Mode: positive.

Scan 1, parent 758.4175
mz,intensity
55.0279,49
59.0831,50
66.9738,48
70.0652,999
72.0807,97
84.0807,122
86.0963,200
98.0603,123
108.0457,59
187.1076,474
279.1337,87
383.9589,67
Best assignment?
Low-mass fragments fit 98.0603 C5H8NO+, 86.0963 C5H12N+, 84.0807 C5H10N+, 72.0807 C4H10N+, 70.0652 C4H8N+. Often a marker: 86.0963 (leucine or isoleucine immonium), 70.0652 (proline immonium); isomers are possible. Observed at 4.3 min.

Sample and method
Organism: Homo sapiens
Mass spectrometer: Q Exactive
Run details: treatment: after Trikafta; clinical group: cystic fibrosis
Title: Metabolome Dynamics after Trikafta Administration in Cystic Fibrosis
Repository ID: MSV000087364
